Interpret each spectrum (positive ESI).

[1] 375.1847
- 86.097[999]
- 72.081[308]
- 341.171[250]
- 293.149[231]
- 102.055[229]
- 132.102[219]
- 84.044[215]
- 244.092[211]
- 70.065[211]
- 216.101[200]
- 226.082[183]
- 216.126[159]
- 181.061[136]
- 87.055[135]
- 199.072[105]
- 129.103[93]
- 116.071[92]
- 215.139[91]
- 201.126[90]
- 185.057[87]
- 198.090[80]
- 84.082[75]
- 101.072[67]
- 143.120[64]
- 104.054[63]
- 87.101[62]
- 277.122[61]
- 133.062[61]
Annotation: Ion formula probably C15H27N4O7+. (p = 0.52). Retention 0.9 min.

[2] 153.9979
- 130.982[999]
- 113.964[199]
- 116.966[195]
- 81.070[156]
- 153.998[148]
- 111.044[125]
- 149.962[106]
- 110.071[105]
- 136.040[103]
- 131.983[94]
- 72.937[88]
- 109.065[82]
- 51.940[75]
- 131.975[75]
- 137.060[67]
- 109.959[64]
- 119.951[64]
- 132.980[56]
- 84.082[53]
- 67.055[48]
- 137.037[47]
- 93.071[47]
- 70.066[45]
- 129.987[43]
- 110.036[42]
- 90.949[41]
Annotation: Reads as inorganic or metal-containing ion. (p = 0.80). Retention 0.9 min.

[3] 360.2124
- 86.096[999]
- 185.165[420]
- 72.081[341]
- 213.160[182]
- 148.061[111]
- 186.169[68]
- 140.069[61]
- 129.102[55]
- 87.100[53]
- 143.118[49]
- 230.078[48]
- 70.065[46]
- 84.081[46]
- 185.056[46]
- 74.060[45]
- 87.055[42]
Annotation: C16H30N3O6+; most likely C16H29N3O6 as [M+H]+. No structure assigned. This scan alone may not settle the call. (p = 0.80). Retention 0.9 min.
Chance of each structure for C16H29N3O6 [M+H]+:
- Val-Ile-Glu, CCC(C)C(NC(=O)C(N)C(C)C)C(=O)NC(CCC(=O)O)C(=O)O 0.04
- Leu-Val-Glu, CC(C)CC(N)C(=O)NC(C(=O)NC(CCC(=O)O)C(=O)O)C(C)C 0.03
- Ile-Val-Glu, CCC(C)C(N)C(=O)NC(C(=O)NC(CCC(=O)O)C(=O)O)C(C)C 0.03
- none of these 0.90

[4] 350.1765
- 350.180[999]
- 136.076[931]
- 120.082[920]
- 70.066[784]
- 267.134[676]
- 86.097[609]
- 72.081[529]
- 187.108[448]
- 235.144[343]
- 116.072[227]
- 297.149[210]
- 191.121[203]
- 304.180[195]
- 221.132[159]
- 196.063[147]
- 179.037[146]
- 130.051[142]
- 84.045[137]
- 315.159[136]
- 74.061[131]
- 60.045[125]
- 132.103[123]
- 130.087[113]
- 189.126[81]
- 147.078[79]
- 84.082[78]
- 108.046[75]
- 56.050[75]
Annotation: By mass alone: 86.097 C5H12N+, 84.045 C4H6NO+, 74.061 C3H8NO+, 72.081 C4H10N+, 70.066 C4H8N+. Often a marker: 86.097 (leucine or isoleucine immonium), 70.066 (proline immonium); isomers are possible. Retention 0.9 min.

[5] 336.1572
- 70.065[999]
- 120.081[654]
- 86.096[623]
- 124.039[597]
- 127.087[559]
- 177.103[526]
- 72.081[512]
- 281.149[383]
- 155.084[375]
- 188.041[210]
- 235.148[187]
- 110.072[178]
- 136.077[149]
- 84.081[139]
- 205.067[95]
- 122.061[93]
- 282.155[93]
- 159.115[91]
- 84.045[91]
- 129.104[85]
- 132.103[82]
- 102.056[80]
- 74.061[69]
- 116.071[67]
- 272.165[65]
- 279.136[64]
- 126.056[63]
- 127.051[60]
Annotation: C13H26N3O5S+; most likely C13H25N3O5S as [M+H]+. No structure assigned. This scan alone may not settle the call. (p = 0.81). Retention 0.9 min.
Chance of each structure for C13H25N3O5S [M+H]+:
- Ser-Val-Met, CSCCC(NC(=O)C(NC(=O)C(N)CO)C(C)C)C(=O)O 0.45
- none of these 0.55

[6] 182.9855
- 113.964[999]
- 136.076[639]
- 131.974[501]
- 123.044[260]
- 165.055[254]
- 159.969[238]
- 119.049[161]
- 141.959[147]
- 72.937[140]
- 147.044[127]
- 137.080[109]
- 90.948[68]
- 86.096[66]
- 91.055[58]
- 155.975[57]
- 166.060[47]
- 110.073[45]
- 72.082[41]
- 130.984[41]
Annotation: Reads as iron adduct ion (FeC5H7N2O2+). (p = 0.77). Retention 0.9 min.

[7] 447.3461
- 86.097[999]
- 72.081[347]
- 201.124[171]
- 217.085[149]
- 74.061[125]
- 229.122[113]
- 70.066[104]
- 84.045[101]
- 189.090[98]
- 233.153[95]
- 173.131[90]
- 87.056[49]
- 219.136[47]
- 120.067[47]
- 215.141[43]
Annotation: By mass alone: 86.097 C5H12N+, 84.045 C4H6NO+, 74.061 C3H8NO+, 72.081 C4H10N+, 70.066 C4H8N+. Often a marker: 86.097 (leucine or isoleucine immonium); isomers are possible. Retention 0.9 min.

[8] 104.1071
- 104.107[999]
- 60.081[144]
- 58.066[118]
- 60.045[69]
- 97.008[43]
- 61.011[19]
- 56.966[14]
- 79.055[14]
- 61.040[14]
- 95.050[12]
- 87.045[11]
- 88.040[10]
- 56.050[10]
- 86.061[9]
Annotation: [M]+ of C5H14NO, probably Choline, C[N+](C)(C)CCO. Class: Organonitrogen compounds. This scan alone may not settle the call. (p = 0.79). Retention 0.9 min.
Chance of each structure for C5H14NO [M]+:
- Choline, C[N+](C)(C)CCO 0.79
- none of these 0.21

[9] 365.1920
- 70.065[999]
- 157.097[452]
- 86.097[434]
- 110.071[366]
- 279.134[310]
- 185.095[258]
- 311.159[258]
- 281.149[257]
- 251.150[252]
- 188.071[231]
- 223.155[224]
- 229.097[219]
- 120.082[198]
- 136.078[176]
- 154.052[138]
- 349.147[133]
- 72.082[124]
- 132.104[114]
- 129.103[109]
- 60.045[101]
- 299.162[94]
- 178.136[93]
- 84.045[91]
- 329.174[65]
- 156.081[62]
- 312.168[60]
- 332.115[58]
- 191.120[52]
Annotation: Ion formula probably C15H29N2O8+. This scan alone may not settle the call. (p = 0.68). Retention 0.9 min.

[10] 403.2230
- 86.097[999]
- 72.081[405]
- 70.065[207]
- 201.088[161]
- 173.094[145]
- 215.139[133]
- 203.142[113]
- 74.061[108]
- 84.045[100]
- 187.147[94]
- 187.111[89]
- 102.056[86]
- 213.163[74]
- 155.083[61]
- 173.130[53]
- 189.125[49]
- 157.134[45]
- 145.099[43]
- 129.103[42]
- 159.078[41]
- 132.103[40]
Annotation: By mass alone: 86.097 C5H12N+, 84.045 C4H6NO+, 74.061 C3H8NO+, 72.081 C4H10N+, 70.065 C4H8N+. Often a marker: 86.097 (leucine or isoleucine immonium), 70.065 (proline immonium); isomers are possible. Retention 1.0 min.

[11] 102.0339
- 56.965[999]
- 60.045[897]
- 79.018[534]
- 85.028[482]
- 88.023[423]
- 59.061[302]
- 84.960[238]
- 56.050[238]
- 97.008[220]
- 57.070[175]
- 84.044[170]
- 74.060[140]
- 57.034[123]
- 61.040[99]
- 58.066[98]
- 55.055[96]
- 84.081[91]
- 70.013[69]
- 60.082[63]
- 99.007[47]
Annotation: No annotation. Retention 1.0 min.

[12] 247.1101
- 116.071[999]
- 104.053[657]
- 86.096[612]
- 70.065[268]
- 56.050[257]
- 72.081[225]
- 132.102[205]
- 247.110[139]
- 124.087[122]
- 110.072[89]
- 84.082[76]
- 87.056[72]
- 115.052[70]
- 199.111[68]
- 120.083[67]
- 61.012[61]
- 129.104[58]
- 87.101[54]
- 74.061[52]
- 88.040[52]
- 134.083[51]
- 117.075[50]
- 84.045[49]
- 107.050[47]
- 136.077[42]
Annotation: Likely Methionylproline, CSCCC(N)C(=O)N1CCCC1C(=O)O or a close isomer (C10H18N2O3S, [M+H]+). (p = 0.71). Retention 1.0 min.
Chance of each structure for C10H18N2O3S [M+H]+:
- Methionylproline, CSCCC(N)C(=O)N1CCCC1C(=O)O 0.71
- none of these 0.29

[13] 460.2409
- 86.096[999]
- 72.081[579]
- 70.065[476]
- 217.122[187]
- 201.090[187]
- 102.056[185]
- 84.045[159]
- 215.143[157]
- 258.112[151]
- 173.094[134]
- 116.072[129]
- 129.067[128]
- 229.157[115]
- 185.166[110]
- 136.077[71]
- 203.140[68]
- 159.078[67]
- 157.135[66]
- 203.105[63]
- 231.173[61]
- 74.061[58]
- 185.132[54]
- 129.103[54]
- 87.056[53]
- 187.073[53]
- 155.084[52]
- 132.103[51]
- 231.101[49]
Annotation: Fragment formulas: 86.096 C5H12N+, 72.081 C4H10N+. Ion formula probably C19H34N5O8+. (p = 0.59). Retention 1.0 min.

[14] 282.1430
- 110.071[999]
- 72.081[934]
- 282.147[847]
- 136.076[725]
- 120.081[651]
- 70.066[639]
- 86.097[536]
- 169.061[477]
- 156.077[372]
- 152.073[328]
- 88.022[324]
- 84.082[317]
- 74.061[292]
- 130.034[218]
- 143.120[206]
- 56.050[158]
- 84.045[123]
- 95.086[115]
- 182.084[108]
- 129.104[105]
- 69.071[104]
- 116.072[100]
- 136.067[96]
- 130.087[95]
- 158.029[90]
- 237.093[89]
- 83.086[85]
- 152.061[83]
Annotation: By mass alone: 86.097 C5H12N+, 84.082 C5H10N+, 74.061 C3H8NO+, 72.081 C4H10N+, 70.066 C4H8N+. Often a marker: 86.097 (leucine or isoleucine immonium), 84.082 (lysine or pipecolate immonium), 70.066 (proline immonium); isomers are possible. Retention 1.0 min.

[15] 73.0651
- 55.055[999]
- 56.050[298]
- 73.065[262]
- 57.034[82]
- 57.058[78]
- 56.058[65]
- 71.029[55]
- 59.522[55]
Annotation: C4H9O+; most likely C4H8O as [M+H]+. No structure assigned. Class: Organooxygen compounds. (p = 0.99). Retention 1.0 min.
Chance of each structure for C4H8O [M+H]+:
- 2-methylpropanal, CC(C)C=O 0.39
- Butanone, CCC(C)=O 0.11
- none of these 0.50

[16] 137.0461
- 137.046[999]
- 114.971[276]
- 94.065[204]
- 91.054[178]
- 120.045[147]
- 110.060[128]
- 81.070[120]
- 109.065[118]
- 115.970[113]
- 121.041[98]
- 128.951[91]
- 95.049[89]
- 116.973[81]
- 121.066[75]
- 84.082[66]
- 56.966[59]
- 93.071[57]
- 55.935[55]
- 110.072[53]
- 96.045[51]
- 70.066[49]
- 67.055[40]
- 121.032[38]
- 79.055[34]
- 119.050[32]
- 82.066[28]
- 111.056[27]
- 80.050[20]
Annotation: C5H5N4O+; most likely C5H4N4O as [M+H]+. No structure assigned. Some main peaks are unassigned, so the spectrum may be mixed. Retention 1.1 min.

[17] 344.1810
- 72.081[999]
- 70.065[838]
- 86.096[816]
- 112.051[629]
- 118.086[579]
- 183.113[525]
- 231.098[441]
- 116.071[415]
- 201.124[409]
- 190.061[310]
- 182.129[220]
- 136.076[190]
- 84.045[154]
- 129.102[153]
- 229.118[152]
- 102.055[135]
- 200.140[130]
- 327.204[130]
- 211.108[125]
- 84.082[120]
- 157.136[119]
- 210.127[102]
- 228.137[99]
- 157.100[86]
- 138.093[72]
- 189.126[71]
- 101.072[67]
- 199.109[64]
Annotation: Assigned ions: 112.051 C4H6N3O+, 86.096 C5H12N+, 72.081 C4H10N+, 70.065 C4H8N+. Tentatively Leu-Asp-Pro, CC(C)CC(N)C(=O)NC(CC(=O)O)C(=O)N1CCCC1C(=O)O or a related isomer (C15H25N3O6, [M+H]+). (p = 0.51). Retention 1.1 min.
Chance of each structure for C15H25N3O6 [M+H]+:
- Leu-Asp-Pro, CC(C)CC(N)C(=O)NC(CC(=O)O)C(=O)N1CCCC1C(=O)O 0.17
- Ile-Asp-Pro, CCC(C)C(N)C(=O)NC(CC(=O)O)C(=O)N1CCCC1C(=O)O 0.08
- none of these 0.75

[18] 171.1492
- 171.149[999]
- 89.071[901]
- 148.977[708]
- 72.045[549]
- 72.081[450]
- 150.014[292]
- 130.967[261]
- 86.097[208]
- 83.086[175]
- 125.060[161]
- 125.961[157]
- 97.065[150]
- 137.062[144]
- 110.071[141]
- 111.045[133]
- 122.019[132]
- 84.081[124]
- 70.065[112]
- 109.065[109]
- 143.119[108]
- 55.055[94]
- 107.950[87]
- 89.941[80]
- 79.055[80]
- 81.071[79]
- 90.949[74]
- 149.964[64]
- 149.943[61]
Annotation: Assigned ions: 89.071 C3H9N2O+, 72.045 C3H6NO+. C9H19N2O+; most likely C9H18N2O as [M+H]+. No structure assigned. (p = 0.85). Retention 1.1 min.

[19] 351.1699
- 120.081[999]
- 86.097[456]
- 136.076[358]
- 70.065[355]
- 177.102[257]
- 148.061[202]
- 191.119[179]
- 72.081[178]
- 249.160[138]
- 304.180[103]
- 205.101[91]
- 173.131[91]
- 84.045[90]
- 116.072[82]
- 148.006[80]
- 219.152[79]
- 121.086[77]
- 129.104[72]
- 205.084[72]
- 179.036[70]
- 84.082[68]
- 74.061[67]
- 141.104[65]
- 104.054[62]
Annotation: By mass alone: 120.081 C8H10N+, 86.097 C5H12N+, 84.045 C4H6NO+, 72.081 C4H10N+, 70.065 C4H8N+. Often a marker: 120.081 (phenylalanine immonium), 86.097 (leucine or isoleucine immonium), 70.065 (proline immonium); isomers are possible. Retention 1.1 min.

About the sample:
Species: Mus musculus
Instrument: Q-Exactive
Preparation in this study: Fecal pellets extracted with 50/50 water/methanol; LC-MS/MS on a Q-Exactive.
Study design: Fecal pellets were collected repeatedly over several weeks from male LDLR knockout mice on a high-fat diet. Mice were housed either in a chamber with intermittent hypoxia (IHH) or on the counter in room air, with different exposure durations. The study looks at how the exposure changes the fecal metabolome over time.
Run details: latitude and longitude as deposited: 32.84 N, 117.26 W; dose: 6 weeks; cage: 5; medium: high-fat diet; extract: 50/50 water/methanol; genotype: LDLR knockout; setting: In chamber; material: feces; time: collection 12; treatment: intermittent hypoxia (IHH)
Data set: Mouse Fecal Metabolites
Keywords: Mouse, Fecal, Feces
MassIVE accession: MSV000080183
